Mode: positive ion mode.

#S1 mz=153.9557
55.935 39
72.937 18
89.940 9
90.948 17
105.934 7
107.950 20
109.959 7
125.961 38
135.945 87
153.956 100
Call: Reads as iron adduct ion (FeC2H5NO2Na+). RT 67 s.

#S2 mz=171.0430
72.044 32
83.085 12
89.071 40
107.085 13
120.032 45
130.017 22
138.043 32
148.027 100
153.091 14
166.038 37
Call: Low-mass fragments fit 89.071 C3H9N2O+. RT 72 s.

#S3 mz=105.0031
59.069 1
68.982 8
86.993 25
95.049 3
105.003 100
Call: Neutral losses: H2O to 86.993, 2 H2O to 68.982. RT 69 s.

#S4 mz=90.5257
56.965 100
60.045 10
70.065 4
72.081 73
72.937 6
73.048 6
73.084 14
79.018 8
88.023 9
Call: No annotation. RT 72 s.

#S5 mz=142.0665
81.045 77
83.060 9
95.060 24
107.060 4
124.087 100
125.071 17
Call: No annotation. RT 75 s.

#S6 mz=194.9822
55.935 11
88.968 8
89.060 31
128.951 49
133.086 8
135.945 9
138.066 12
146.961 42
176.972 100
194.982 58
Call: Likely inorganic or metal-containing ion. RT 63 s.

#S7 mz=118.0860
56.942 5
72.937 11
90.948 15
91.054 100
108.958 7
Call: Tentative composition C5H12NO2+. Much of the strong signal is not assigned to this ion. RT 65 s.

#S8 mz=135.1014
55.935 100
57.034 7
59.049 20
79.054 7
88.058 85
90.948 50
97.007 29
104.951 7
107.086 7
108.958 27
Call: Composition C6H15O3+; not identified further. Another ion of the same compound would help confirm this. Much of the strong signal is not assigned to this ion. RT 55 s.

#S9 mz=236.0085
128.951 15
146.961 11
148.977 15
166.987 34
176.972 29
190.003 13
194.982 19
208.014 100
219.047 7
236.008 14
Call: Likely inorganic or metal-containing ion. RT 64 s.

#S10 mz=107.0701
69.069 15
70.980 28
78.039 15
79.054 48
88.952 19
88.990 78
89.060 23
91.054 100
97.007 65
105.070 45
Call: Ion C4H11O3+, likely [M+H]+ of C4H10O3; structure open. RT 69 s.

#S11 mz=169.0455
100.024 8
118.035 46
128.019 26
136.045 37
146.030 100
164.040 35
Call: Reads as magnesium adduct ion (MgC5H9N2O3+). RT 68 s.

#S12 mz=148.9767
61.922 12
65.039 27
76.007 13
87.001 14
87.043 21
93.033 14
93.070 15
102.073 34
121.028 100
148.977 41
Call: Unassigned. RT 51 s.

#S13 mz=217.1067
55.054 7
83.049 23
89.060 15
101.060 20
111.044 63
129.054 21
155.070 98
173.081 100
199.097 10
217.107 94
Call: Tentatively Lactone G (AA-DEG), O=C1CCCCC(=O)OCCOCCO1 (C10H16O5, [M+H]+). RT 59 s.
Peak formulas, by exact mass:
55.054: C4H7+
83.049: C5H7O+
89.060: C4H9O2+
101.060: C5H9O2+
111.044: C6H7O2+
129.054: C6H9O3+ loss of C4H8O2
155.070: C8H11O3+ loss of C2H6O2
173.081: C8H13O4+ loss of C2H4O
199.097: C10H15O4+ loss of H2O
217.107: precursor
Possible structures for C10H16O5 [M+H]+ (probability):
0.62 Lactone G (AA-DEG), O=C1CCCCC(=O)OCCOCCO1
0.38 something else

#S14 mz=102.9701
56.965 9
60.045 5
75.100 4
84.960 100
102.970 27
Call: Likely inorganic or metal-containing ion. RT 71 s.

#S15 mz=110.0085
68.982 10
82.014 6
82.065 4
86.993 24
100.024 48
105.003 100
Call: Reads as magnesium adduct ion (MgC3H4NO2+). RT 71 s.

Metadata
Source: Komagataella phaffii
MS platform: Q Exactive HF
Study design: Untargeted LC-MS/MS metabolomics of the yeast Komagataella phaffii measured in positive ion mode on a reverse phase column. The runs are three replicate injections with no treatment groups.
Method: reverse phase, positive mode, DDA, Q Exactive HF
Dataset: Komagataella phaffii metabolites RP ACN
